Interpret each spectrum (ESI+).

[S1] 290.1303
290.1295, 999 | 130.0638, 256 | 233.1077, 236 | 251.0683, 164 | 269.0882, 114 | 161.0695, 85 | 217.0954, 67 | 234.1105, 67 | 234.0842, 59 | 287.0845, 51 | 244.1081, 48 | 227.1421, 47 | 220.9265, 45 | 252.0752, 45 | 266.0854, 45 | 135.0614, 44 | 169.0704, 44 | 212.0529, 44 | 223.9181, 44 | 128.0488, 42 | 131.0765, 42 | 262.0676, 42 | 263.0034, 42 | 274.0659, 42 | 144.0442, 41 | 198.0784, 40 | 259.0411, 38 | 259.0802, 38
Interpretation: Ion formula probably C18H16N3O+. A better scan would help confirm this. RT = 3.7 min

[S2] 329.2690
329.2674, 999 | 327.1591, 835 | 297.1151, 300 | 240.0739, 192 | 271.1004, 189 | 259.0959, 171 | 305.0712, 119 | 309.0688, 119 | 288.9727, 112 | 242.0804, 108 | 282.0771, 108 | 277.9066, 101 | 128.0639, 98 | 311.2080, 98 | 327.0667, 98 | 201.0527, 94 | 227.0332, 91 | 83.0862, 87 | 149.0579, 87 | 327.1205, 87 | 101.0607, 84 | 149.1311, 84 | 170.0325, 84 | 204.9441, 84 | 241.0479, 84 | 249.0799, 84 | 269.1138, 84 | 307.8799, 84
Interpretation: Small ions: 101.0607 C5H9O2+, 83.0862 C6H11+. Formula: undetermined. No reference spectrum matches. RT = 6.2 min

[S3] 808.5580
611.4686, 999 | 519.2870, 301 | 121.1004, 276 (C9H13+) | 612.4739, 276 | 535.2910, 273 (C29H43O9+) | 259.2097, 223 | 335.2672, 211 | 149.1339, 164 | 701.3934, 158 | 123.1158, 152 (C9H15+) | 334.2552, 152 (C24H32N+) | 185.1320, 121 (C14H17+) | 297.1414, 121 | 651.7357, 121 | 135.1170, 118 (C10H15+) | 336.2600, 115 | 520.2835, 115 | 253.1460, 109 | 611.3466, 109 (C32H51O11+) | 261.2192, 105 (C18H29O+) | 643.4548, 105 (C39H63O7+) | 269.2130, 102 | 653.4622, 102 (C37H65O9+) | 131.0813, 99 | 536.3251, 93 (C29H46NO8+) | 199.1416, 90 | 625.4514, 90 (C32H65O11+) | 83.0848, 87 (C6H11+)
Interpretation: Ion formula probably C45H78NO11+. Estimated probability 0.54. RT = 10.4 min

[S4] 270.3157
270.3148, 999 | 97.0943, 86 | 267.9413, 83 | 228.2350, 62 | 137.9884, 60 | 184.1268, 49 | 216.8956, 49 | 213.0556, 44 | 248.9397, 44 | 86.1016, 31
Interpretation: Ion formula probably C18H40N+. RT = 8.2 min

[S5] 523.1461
207.0663, 999 (C11H11O4+) | 369.1212, 179 | 208.0671, 104 | 175.0398, 94 (C10H7O3+) | 145.1027, 89 | 507.4852, 70 | 147.0464, 62 | 217.0491, 58 (C12H9O4+) | 265.0901, 57 (C10H17O8+) | 507.9927, 51 | 359.1143, 48 (C19H19O7+) | 440.2340, 48 | 179.0774, 46 | 481.2365, 46 | 267.0981, 42 | 281.0525, 41 | 176.0399, 40
Interpretation: Ion formula probably C24H27O13+. Estimated probability 0.57. RT = 3.0 min

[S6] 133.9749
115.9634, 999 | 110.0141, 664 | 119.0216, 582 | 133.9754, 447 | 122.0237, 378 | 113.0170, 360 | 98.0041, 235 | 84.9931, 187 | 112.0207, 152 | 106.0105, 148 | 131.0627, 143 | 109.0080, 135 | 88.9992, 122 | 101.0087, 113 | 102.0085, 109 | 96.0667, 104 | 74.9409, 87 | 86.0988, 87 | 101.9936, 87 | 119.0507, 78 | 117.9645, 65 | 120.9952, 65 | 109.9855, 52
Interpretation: Likely nickel adduct ion: NiC2H6NO2+. A better scan would help confirm this. Estimated probability 0.77. RT = 13.0 min

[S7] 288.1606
243.1019, 999 (C15H15O3+) | 189.0544, 489 (C11H9O3+) | 244.1069, 149 | 266.0686, 120 | 220.9352, 118 | 135.0829, 110 | 279.0756, 95 | 281.0614, 92 | 169.0524, 90 | 280.0922, 82 | 186.0160, 77 | 275.0356, 77 | 240.9529, 72 | 201.0549, 69 (C12H9O3+) | 235.0281, 67 | 240.0674, 67 | 273.0656, 67 | 159.0443, 64 (C10H7O2+) | 270.0013, 64 | 286.0562, 64 | 152.1139, 61 | 161.0517, 61 | 230.0728, 59 | 260.1821, 59 | 264.8454, 59 | 117.0667, 56 | 182.0745, 56 | 262.0775, 51
Interpretation: Ion formula probably C17H22NO3+. Estimated probability 0.58. RT = 6.0 min

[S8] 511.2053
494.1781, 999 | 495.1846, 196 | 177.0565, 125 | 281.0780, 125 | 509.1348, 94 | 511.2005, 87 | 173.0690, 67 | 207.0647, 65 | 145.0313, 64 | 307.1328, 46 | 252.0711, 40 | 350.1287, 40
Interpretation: Neutral losses: NH3 to 494.1781. Tentative formulas, best first: C25H30F3N2O6+ 0.22. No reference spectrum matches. RT = 3.0 min

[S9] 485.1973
243.1022, 999 (C15H15O3+) | 189.0558, 398 (C11H9O3+) | 244.1063, 212 | 485.1961, 120 (C30H29O6+ (precursor)) | 201.0557, 79 (C12H9O3+) | 131.0505, 58 | 245.1136, 45
Interpretation: Ion formula probably C30H29O6+. Likely class: Coumarins and derivatives. Estimated probability 0.84. RT = 6.0 min

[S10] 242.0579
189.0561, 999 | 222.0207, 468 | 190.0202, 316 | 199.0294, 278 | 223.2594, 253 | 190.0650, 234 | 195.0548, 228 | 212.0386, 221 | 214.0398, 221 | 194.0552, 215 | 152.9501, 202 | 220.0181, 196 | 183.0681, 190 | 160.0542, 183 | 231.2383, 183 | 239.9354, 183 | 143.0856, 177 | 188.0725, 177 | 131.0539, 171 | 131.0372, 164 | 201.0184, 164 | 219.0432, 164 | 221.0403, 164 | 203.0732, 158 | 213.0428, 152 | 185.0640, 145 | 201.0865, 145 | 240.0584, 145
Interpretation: Neutral losses: CH4S to 194.0552. Formula: undetermined. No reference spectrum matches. RT = 4.8 min

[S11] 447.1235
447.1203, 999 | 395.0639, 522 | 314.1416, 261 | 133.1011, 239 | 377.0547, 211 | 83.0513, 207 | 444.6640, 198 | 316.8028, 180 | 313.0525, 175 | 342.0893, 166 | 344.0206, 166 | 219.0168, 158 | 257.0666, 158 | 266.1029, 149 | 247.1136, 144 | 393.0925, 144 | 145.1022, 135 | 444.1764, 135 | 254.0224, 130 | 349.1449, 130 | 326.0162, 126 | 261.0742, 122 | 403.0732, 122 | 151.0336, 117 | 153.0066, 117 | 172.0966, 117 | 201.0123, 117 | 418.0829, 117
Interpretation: Neutral losses: 3 H2O to 393.0925, H3PO4 to 349.1449. Small ions: 133.1011 C10H13+. Formula: undetermined. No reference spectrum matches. RT = 3.4 min

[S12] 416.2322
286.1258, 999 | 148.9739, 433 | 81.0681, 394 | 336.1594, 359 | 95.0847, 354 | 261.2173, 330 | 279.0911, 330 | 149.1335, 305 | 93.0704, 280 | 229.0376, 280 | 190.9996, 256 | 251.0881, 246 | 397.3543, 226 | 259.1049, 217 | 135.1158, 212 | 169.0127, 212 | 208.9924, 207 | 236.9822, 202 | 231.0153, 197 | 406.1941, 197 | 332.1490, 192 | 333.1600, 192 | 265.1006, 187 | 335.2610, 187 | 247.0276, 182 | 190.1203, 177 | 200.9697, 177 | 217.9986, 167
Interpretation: Small ions: 149.1335 C11H17+, 93.0704 C7H9+. Formula: undetermined. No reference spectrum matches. RT = 12.0 min

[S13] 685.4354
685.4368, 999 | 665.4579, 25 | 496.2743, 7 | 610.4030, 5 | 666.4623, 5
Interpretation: Ion formula probably C42H63NaO4P+. This ion alone may not settle the call. RT = 14.2 min

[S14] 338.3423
338.3418, 999 (C22H44NO+ (precursor)) | 321.3124, 155 (C22H41O+) | 83.0864, 50 (C6H11+) | 111.1159, 44 (C8H15+) | 170.1579, 38 | 212.1990, 38 (C13H26NO+) | 109.1027, 37 | 125.1335, 36 (C9H17+) | 95.0856, 34 (C7H11+) | 149.1338, 33 | 303.3036, 31 (C22H39+) | 123.1136, 29 | 177.1639, 29 (C13H21+) | 321.2763, 26 | 322.3208, 25 | 163.1436, 25 | 97.1023, 22 (C7H13+) | 142.0562, 20 | 167.1492, 17 | 99.0755, 16 | 110.1028, 16 | 150.1404, 16 | 190.9048, 16 | 304.3114, 16 | 107.0873, 14 | 168.1466, 14 | 142.1269, 14 | 153.1646, 13 (C11H21+)
Interpretation: A weak lead: FA 22:1 amide, C22H43NO, [M+H]+. Estimated probability 0.56. RT = 11.2 min

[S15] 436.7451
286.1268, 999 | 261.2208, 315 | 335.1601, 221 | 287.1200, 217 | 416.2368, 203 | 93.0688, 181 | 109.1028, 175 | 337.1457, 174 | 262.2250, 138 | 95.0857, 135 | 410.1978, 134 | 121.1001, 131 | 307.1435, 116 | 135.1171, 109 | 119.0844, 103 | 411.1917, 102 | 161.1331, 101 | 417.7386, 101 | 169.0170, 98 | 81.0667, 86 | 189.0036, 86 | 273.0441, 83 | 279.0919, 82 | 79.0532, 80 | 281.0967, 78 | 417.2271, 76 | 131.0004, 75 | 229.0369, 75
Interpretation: Small ions: 161.1331 C12H17+, 135.1171 C10H15+, 95.0857 C7H11+. Formula: undetermined. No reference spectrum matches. RT = 12.0 min

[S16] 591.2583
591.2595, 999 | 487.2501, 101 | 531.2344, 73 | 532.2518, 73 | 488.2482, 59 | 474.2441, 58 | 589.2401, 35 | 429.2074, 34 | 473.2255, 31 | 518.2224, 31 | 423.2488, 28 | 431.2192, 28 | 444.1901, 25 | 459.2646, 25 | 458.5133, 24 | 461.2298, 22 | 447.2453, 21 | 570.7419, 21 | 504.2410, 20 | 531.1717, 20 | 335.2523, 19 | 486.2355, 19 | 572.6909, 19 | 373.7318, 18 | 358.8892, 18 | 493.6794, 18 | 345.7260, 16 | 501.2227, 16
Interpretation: Neutral losses: C2H4O2 to 531.2344, C6H10O5 to 429.2074. Formula: undetermined. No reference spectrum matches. RT = 9.7 min

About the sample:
Sample origin: Citrus sinensis
MS platform: maXis 4G
Preparation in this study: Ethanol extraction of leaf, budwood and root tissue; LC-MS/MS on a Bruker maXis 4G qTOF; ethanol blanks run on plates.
Strain: Parson Brown scion
Health: Survivor
Genotype: rootstock Sour Orange
Setting: orchard grove
Extract: ethanol
Disease rating: 2.5
Material: Leaf
Dataset: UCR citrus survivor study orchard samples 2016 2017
